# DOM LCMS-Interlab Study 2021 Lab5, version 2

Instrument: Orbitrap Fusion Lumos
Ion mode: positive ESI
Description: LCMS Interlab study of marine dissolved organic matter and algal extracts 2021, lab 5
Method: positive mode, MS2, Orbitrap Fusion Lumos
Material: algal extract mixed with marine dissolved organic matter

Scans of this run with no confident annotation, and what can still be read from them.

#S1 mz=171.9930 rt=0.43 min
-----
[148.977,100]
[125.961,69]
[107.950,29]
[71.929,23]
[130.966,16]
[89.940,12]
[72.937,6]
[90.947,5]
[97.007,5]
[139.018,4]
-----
Likely inorganic or metal-containing ion. Confidence 0.80.

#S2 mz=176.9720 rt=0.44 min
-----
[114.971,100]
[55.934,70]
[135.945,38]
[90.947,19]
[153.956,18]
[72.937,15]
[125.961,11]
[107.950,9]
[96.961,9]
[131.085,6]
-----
Likely inorganic or metal-containing ion. Confidence 0.80.

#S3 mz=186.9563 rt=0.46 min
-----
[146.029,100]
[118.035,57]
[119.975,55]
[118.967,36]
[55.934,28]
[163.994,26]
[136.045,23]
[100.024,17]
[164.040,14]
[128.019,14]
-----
Likely inorganic or metal-containing ion. This scan alone may not settle the call. Confidence 0.78.

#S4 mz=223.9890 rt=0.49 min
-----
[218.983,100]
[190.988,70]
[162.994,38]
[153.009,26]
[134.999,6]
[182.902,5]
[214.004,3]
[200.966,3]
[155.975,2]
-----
Likely metal adduct ion. Confidence 0.58.

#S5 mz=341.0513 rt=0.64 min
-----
[115.036,100] [C3H8NaO3+]
[341.051,44] [C9H18NaO10S+ precursor]
[230.993,22]
[249.004,19] [C6H10NaO7S+ loss of C3H8O3]
[149.020,11]
[323.153,7]
[127.039,7] [C6H7O3+]
[186.046,5]
[99.044,5] [C5H7O2+]
[125.117,4]
-----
Tentatively O=S(=O)(O)CC1OC(OCC(O)CO)C(O)C(O)C1O or a related isomer (C9H18O10S, [M+Na]+). Class: Glycerolipids. Confidence 0.68.
Possible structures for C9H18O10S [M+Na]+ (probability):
- O=S(=O)(O)CC1OC(OCC(O)CO)C(O)C(O)C1O 68%
- O=S(=O)(O)CC1OC(OC(CO)CO)C(O)C(O)C1O 13%
- something else 19%

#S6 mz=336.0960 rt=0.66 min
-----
[93.054,100] [C3H9O3+]
[75.044,43] [C3H7O2+]
[191.001,43] [C6H7O5S+ loss of C3H15NO5]
[127.039,26] [C6H7O3+]
[109.028,19] [C6H5O2+]
[209.011,17] [C6H9O6S+ loss of C3H13NO4]
[244.135,12]
[138.055,10]
[85.028,10] [C4H5O2+]
[126.055,10]
-----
Tentatively O=S(=O)(O)CC1OC(OCC(O)CO)C(O)C(O)C1O or a related isomer (C9H18O10S, [M+NH4]+). Class: Glycerolipids. Confidence 0.66.
Possible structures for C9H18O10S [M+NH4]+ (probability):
- O=S(=O)(O)CC1OC(OCC(O)CO)C(O)C(O)C1O 66%
- O=S(=O)(O)CC1OC(OC(CO)CO)C(O)C(O)C1O 9%
- something else 25%

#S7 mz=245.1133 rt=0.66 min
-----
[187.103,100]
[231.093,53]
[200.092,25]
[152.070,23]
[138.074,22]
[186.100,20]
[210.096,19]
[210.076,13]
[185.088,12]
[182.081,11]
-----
Tentative composition C10H17N2O5+. Some main peaks are unassigned, so the spectrum may be mixed.

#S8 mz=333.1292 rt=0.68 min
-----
[174.112,100] [C8H16NO3+ loss of C5H5NO5]
[317.134,71]
[128.070,59] [C6H10NO2+]
[110.060,57] [C6H8NO+]
[111.044,54] [C6H7O2+]
[126.055,52] [C6H8NO2+]
[86.060,47] [C4H8NO+]
[60.044,46] [C2H6NO+]
[170.081,46] [C8H12NO3+ loss of C5H9NO5]
[275.122,43]
-----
Tentative composition C13H21N2O8+. Confidence 0.75.
